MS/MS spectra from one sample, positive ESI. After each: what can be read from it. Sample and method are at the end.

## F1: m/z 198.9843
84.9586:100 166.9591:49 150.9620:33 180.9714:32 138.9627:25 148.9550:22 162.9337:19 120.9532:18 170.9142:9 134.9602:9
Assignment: Likely inorganic or metal-containing ion. (p = 0.80). Retention time: 12 s.

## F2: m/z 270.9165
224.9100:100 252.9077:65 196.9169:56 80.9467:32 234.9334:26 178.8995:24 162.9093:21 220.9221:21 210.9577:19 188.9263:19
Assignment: Likely inorganic or metal-containing ion. A better scan would help confirm this. (p = 0.76). Retention time: 16 s.

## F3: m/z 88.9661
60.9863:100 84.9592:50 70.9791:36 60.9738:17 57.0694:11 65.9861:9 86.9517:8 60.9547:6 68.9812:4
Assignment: Likely inorganic or metal-containing ion. (p = 0.80). Retention time: 23 s.

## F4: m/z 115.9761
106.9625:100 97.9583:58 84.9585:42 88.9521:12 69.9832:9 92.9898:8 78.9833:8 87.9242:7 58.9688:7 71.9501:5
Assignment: Likely inorganic or metal-containing ion. (p = 0.80). Retention time: 24 s.

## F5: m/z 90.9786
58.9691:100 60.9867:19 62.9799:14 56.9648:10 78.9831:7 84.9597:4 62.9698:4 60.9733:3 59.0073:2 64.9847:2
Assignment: Likely inorganic or metal-containing ion. (p = 0.80). Retention time: 27 s.

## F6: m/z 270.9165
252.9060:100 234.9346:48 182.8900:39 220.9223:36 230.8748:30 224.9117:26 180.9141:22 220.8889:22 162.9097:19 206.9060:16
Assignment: Neutral losses: H2O to 252.9060, CH2O2 to 224.9117. Retention time: 47 s.

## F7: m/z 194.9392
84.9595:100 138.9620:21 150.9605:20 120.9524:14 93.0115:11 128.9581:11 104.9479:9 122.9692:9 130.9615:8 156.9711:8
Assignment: Likely inorganic or metal-containing ion. A better scan would help confirm this. (p = 0.77). Retention time: 51 s.

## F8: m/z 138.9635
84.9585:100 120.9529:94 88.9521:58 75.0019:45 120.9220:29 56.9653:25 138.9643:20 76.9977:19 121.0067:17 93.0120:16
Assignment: Likely inorganic or metal-containing ion. (p = 0.80). Retention time: 51 s.

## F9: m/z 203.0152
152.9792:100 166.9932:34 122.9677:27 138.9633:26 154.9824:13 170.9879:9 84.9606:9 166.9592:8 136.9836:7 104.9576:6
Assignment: Likely inorganic or metal-containing ion. (p = 0.80). Retention time: 52 s.

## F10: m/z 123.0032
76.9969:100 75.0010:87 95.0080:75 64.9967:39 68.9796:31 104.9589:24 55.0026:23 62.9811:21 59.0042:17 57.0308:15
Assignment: Neutral losses: CO to 95.0080, CH2O2 to 76.9969, CH4S to 75.0010, C2H4O2 to 62.9811. Retention time: 58 s.

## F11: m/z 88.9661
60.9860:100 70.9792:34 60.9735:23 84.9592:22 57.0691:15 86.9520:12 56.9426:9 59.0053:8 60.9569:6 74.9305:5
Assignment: Likely inorganic or metal-containing ion. (p = 0.80). Retention time: 58 s.

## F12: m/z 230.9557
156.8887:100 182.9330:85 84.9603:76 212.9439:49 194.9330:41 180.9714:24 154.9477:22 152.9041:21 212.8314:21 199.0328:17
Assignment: Likely inorganic or metal-containing ion. (p = 0.80). Retention time: 58 s.

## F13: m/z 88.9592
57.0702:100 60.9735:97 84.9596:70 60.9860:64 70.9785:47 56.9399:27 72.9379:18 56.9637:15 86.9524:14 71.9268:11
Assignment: Likely inorganic or metal-containing ion. (p = 0.80). Retention time: 61 s.

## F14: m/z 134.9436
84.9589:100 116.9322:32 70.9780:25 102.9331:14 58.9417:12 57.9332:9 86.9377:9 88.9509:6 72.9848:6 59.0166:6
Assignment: Likely inorganic or metal-containing ion. (p = 0.80). Retention time: 63 s.

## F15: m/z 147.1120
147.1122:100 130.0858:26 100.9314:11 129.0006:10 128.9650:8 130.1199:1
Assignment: Ion formula C6H15N2O2+; adduct and structure open. Retention time: 64 s.

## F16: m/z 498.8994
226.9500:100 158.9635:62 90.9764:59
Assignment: Probably not a sample metabolite as such: salt cluster ion, C7H3O10F6Na6+. (p = 0.96). Retention time: 65 s.

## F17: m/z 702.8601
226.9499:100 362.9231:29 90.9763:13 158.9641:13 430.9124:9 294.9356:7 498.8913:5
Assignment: Probably not a sample metabolite as such: salt cluster ion, C7H14O21P2Na9+. A better scan would help confirm this. (p = 0.75). Retention time: 65 s.

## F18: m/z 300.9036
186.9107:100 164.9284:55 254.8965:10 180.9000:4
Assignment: Likely inorganic or metal-containing ion. (p = 0.80). Retention time: 68 s.

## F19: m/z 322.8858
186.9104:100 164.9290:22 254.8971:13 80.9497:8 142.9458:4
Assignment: Likely inorganic or metal-containing ion. A better scan would help confirm this. (p = 0.77). Retention time: 68 s.

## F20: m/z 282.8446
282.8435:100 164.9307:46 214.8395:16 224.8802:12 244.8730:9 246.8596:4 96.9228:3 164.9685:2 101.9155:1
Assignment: Likely inorganic or metal-containing ion. (p = 0.80). Retention time: 71 s.

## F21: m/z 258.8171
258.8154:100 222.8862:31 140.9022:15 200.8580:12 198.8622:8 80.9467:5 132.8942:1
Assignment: Likely inorganic or metal-containing ion. (p = 0.80). Retention time: 73 s.

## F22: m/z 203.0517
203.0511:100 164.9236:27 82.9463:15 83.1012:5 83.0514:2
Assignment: Likely inorganic or metal-containing ion. A better scan would help confirm this. (p = 0.78). Retention time: 74 s.

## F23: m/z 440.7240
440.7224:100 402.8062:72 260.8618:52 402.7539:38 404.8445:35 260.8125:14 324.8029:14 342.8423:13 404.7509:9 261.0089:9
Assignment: Likely inorganic or metal-containing ion. (p = 0.80). Retention time: 77 s.

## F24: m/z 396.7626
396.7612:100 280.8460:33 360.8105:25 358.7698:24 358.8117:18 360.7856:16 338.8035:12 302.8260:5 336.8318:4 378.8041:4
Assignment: Likely inorganic or metal-containing ion. (p = 0.80). Retention time: 80 s.

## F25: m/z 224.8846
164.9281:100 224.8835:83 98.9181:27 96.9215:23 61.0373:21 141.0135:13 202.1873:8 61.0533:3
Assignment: Likely inorganic or metal-containing ion. (p = 0.80). Retention time: 81 s.

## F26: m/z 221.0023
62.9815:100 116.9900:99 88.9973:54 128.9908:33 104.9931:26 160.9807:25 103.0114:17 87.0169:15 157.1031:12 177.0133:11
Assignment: Neutral losses: CO2 to 177.0133, C2H4O2 to 160.9807. Retention time: 99 s.

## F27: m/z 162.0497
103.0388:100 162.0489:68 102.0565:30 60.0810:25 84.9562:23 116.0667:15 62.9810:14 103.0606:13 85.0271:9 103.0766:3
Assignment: No annotation. Retention time: 101 s.

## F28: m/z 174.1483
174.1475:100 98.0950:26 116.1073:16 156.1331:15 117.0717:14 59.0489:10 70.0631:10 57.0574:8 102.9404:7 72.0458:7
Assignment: Ion formula C9H20NO2+; adduct and structure open. (p = 0.99). Retention time: 103 s.
Peak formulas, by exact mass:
- 59.0489 = C3H7O+
- 98.0950 = C6H12N+
- 116.1073 = C6H14NO+
- 174.1475 = C9H20NO2+ (precursor)
Structure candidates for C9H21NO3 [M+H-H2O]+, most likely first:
- Triisopropanolamine, CC(O)CN(CC(C)O)CC(C)O, p=30%
- something else, p=70%

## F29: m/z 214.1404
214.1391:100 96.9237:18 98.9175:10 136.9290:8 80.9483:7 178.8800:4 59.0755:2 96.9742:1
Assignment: Ion formula C9H21NNaO3+; adduct and structure open. Another ion of the same compound would help confirm this. Retention time: 110 s.

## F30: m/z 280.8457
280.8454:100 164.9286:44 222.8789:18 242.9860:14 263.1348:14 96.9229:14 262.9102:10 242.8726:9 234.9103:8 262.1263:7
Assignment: Likely inorganic or metal-containing ion. A better scan would help confirm this. (p = 0.68). Retention time: 110 s.

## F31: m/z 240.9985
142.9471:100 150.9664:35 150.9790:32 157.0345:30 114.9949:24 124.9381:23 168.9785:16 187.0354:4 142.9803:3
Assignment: Likely inorganic or metal-containing ion. (p = 0.80). Retention time: 113 s.

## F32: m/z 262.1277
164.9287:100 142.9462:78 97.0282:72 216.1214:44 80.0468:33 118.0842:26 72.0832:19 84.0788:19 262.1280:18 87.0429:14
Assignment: Best ion formula, uncertain: C11H20NO6+. A better scan would help confirm this. Retention time: 118 s.

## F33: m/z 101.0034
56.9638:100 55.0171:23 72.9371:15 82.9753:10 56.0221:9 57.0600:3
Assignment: Likely inorganic or metal-containing ion. (p = 0.80). Retention time: 119 s.

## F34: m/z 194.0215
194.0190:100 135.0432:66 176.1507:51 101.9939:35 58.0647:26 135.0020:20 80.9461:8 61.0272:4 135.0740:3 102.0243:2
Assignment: Unassigned. Retention time: 119 s.

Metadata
Organism: Mus musculus
MS platform: 6545 Q-TOF LC/MS
Health: ARDS
Latitude and longitude as deposited: 40.00 N, 83.02 W
Extract: chloroform-methanol-water (1:3:1)
Material: bronchoalveolar lavage fluid
Treatment: ARDS, LPS
Study: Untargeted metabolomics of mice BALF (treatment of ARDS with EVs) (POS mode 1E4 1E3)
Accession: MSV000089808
